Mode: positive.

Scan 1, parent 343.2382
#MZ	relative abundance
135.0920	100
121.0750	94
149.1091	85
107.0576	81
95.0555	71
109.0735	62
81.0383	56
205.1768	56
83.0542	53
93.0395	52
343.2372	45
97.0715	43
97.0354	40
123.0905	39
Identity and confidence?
Ion formula probably C21H31N2O2+. Some main peaks are unassigned, so the spectrum may be mixed. It comes off at 4.5 min.

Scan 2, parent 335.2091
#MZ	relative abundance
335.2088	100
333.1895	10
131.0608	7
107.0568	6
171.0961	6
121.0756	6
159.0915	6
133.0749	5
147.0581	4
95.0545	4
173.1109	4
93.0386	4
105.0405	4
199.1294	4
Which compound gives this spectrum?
Small ions: 159.0915 C10H11N2+, 131.0608 C8H7N2+, 121.0756 C7H9N2+. Commonly read as 159.0915 (tryptophan immonium), though other structures fit. It comes off at 4.5 min.

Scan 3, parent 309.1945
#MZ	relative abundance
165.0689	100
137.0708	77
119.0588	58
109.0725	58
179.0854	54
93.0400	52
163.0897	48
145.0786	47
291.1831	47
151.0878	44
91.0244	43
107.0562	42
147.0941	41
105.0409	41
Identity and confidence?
Mass differences fit H2O to 291.1831. It comes off at 4.6 min.

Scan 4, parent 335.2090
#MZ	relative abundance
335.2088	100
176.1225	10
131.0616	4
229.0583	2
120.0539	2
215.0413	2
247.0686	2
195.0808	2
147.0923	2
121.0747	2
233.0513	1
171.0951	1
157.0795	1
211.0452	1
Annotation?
Ion formula probably C17H27N4O3+. It comes off at 4.6 min.

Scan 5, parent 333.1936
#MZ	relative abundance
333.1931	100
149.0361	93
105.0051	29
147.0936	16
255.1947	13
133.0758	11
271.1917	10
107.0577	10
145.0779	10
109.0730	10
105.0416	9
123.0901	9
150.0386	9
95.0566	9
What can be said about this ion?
Ion formula probably C17H25N4O3+. A better scan would help confirm this. Some main peaks are unassigned, so the spectrum may be mixed. It comes off at 4.7 min.

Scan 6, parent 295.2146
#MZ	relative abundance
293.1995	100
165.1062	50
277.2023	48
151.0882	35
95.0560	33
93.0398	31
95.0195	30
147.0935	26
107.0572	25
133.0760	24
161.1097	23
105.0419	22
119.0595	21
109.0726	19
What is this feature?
Mass differences fit H2O to 277.2023. Small ions: 133.0760 C8H9N2+, 119.0595 C7H7N2+. It comes off at 4.7 min.

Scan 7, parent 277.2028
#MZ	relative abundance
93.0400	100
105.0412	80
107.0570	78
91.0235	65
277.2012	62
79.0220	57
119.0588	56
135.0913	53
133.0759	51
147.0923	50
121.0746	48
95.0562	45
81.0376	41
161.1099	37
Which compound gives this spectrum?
Small ions: 135.0913 C8H11N2+, 133.0759 C8H9N2+. It comes off at 4.7 min.

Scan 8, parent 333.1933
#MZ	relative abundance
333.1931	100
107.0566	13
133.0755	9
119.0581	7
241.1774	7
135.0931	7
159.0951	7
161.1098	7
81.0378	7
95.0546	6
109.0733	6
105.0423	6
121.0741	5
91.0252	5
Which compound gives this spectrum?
Ion formula probably C17H25N4O3+. A better scan would help confirm this. It comes off at 4.8 min.

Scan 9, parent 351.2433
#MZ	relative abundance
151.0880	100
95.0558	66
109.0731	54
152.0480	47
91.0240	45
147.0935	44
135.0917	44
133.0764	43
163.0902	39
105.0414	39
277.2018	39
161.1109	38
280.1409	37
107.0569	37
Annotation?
Ion formula probably C23H31N2O+. Some main peaks are unassigned, so the spectrum may be mixed. It comes off at 4.9 min.

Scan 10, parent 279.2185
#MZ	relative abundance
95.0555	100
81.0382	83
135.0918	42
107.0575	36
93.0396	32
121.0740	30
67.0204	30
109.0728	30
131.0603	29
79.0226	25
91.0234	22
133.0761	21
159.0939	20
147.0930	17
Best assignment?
Small ions: 135.0918 C8H11N2+, 133.0761 C8H9N2+. It comes off at 5.0 min.

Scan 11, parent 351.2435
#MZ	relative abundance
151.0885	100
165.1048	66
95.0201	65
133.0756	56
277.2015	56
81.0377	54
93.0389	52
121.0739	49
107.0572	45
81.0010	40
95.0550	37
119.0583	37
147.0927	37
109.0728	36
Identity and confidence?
Ion formula probably C23H31N2O+. A better scan would help confirm this. Some main peaks are unassigned, so the spectrum may be mixed. It comes off at 5.0 min.

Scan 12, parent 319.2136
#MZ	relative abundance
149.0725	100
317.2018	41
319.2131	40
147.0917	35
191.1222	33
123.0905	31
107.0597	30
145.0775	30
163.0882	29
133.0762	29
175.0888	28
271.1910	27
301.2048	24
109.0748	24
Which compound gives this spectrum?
Small ions: 147.0917 C9H11N2+, 133.0762 C8H9N2+, 107.0597 C6H7N2+. It comes off at 5.0 min.

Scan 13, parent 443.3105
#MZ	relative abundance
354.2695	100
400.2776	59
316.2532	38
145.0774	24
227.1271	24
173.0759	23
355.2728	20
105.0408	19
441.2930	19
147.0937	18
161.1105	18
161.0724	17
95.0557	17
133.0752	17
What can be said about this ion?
Small ions: 133.0752 C8H9N2+. It comes off at 5.0 min.

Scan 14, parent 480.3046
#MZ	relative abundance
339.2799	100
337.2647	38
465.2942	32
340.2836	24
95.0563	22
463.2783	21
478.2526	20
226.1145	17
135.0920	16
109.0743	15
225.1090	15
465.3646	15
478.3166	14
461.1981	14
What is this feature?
Mass differences fit NH3 to 463.2783. Small ions: 135.0920 C8H11N2+. It comes off at 5.0 min.

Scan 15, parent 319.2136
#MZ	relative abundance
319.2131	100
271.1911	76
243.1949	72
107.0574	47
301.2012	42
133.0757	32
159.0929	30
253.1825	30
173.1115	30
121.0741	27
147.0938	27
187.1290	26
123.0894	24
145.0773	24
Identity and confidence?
Mass differences fit H2O to 301.2012. Small ions: 133.0757 C8H9N2+. It comes off at 5.0 min.

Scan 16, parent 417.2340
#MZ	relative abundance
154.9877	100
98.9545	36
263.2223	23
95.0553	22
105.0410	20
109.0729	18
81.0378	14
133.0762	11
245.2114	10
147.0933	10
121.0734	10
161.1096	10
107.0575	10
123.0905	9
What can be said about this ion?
Small ions: 133.0762 C8H9N2+. It comes off at 5.1 min.

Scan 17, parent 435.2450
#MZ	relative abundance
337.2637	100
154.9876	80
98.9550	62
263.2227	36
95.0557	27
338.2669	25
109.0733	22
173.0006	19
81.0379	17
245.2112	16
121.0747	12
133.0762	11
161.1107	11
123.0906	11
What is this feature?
Small ions: 133.0762 C8H9N2+. It comes off at 5.1 min.

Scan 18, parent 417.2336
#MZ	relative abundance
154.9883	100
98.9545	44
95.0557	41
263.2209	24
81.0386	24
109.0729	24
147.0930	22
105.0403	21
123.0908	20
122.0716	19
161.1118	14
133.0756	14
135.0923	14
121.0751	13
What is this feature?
Small ions: 133.0756 C8H9N2+, 123.0908 C7H11N2+. It comes off at 5.1 min.

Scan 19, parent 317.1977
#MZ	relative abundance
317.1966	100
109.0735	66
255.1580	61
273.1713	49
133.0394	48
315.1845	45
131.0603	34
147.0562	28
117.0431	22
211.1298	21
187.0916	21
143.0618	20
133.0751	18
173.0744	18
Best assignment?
Small ions: 131.0603 C8H7N2+. It comes off at 5.2 min.

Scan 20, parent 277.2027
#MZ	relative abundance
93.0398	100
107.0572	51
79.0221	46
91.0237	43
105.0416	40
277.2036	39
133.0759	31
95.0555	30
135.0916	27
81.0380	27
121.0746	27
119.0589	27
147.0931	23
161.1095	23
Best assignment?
Small ions: 135.0916 C8H11N2+, 133.0759 C8H9N2+. It comes off at 5.2 min.

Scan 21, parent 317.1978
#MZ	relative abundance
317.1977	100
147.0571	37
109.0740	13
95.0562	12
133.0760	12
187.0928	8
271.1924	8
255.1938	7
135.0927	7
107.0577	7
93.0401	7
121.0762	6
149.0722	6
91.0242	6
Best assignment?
Mass differences fit CH2O2 to 271.1924. Small ions: 133.0760 C8H9N2+, 121.0762 C7H9N2+. It comes off at 5.2 min.

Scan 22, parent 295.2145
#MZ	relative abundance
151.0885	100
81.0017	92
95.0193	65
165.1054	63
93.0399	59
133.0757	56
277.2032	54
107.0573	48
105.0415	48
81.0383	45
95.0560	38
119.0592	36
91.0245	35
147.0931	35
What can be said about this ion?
Mass differences fit H2O to 277.2032. Small ions: 133.0757 C8H9N2+. It comes off at 5.2 min.

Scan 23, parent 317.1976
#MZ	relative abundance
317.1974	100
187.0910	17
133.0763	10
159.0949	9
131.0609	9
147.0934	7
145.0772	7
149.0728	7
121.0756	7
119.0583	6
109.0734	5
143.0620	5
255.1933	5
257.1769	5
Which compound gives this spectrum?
Mass differences fit C2H4O2 to 257.1769. Small ions: 133.0763 C8H9N2+, 121.0756 C7H9N2+. It comes off at 5.2 min.

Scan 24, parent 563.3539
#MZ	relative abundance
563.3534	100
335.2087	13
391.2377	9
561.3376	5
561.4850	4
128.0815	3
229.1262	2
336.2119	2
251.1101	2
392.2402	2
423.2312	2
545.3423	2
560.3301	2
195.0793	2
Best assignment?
Mass differences fit H2O to 545.3423. Small ions: 128.0815 C5H10N3O+. It comes off at 5.3 min.

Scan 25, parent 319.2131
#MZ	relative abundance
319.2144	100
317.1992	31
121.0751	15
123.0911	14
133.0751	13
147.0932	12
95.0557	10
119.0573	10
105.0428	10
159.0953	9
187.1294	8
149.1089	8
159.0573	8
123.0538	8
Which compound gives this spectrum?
Small ions: 123.0911 C7H11N2+, 121.0751 C7H9N2+. It comes off at 5.3 min.

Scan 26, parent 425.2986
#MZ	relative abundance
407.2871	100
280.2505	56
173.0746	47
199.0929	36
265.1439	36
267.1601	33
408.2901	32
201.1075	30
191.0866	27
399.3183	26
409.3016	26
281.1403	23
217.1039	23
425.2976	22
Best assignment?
Mass differences fit H2O to 407.2871. It comes off at 5.3 min.

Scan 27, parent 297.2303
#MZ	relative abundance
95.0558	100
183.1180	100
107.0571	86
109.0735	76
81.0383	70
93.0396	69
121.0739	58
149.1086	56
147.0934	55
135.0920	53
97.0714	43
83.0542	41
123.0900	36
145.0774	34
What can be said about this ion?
Small ions: 135.0920 C8H11N2+. It comes off at 5.4 min.

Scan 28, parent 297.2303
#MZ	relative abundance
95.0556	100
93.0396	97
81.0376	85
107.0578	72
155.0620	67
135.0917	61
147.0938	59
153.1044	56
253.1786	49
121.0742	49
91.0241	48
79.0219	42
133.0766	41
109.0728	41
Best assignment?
Small ions: 135.0917 C8H11N2+. It comes off at 5.4 min.

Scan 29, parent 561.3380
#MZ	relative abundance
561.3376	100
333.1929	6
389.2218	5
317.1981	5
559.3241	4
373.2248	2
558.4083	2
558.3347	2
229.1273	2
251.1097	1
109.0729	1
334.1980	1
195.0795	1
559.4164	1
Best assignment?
No confident match or formula. It comes off at 5.5 min.

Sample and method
Species: Amanita constricta
Instrument: impact HD
Study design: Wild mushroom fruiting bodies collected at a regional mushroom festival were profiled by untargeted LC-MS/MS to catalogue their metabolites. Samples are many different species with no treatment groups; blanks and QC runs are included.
Extract: methanol
Setting: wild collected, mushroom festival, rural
Material: mushroom fruiting body tissue
Title: Mount Pisgah Mushrooms 2019 Samples
